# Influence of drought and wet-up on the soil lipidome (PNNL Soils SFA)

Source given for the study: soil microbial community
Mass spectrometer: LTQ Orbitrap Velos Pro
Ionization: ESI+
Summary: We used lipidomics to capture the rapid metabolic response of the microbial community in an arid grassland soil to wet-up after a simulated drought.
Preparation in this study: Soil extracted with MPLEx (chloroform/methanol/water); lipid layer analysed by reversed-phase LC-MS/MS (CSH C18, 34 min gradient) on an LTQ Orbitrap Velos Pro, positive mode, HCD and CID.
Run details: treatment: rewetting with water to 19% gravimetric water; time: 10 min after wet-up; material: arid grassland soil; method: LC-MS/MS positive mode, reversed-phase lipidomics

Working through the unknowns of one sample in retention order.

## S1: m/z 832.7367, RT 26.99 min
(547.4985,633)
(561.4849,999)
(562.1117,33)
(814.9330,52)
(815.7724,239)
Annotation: Ion C52H98NO6+, likely [M+NH4]+ of C52H94O6; structure open. Class: Glycerolipids. A better scan would help confirm this.
Peaks: m/z 561.4849 C36H65O4+

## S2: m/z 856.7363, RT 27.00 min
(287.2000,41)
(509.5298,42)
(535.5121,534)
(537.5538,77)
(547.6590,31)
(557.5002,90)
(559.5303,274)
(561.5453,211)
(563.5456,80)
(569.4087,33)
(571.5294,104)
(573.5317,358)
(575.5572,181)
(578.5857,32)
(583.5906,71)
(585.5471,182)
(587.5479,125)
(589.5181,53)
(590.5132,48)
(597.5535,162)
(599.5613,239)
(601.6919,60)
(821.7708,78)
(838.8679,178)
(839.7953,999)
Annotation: Best ion formula, uncertain: C54H98NO6+.
Peaks: m/z 287.2000 C19H27O2+; m/z 509.5298 C34H69O2+; m/z 535.5121 C38H65N+•; m/z 559.5303 C34H71O5+; m/z 571.5294 C35H71O5+; m/z 585.5471 C39H71NO2+•; m/z 589.5181 C38H69O4+; m/z 590.5132 C37H68NO4+; m/z 599.5613 C37H75O5+

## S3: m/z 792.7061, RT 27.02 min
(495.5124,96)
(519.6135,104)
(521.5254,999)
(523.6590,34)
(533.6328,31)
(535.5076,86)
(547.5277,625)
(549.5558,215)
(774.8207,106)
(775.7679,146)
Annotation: Best ion formula, uncertain: C49H94NO6+.

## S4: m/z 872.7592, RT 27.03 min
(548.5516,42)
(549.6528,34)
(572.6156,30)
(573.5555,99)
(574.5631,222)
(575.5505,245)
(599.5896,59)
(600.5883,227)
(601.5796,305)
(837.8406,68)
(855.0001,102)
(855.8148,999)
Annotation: Best ion formula, uncertain: C55H100NO6+. The selected precursor is its M+2 isotope peak.

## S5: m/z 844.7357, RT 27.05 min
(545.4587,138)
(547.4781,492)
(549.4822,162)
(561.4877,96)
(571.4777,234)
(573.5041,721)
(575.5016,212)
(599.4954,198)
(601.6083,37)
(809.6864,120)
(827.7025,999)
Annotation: Ion formula C53H98NO6+; adduct and structure open.

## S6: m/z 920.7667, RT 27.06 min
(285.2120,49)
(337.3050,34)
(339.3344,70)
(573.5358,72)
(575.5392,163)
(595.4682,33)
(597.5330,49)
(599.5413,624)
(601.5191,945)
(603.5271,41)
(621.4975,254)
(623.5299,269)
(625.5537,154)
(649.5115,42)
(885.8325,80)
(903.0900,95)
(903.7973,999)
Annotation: Best ion formula, uncertain: C59H102NO6+. Class: Glycerolipids.
Peaks: m/z 573.5358 C42H69+; m/z 575.5392 C38H71O3+; m/z 601.5191 C39H69O4+; m/z 621.4975 C37H67NO6+•; m/z 625.5537 C42H73O3+

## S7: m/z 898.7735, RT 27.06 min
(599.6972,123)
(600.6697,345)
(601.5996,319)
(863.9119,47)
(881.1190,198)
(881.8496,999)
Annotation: Ion formula C57H102NO6+; adduct and structure open. The selected precursor is its M+2 isotope peak.

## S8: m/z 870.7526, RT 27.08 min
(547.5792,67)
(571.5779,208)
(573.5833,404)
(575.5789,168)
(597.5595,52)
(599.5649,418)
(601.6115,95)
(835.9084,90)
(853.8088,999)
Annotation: Best ion formula, uncertain: C55H100NO6+.
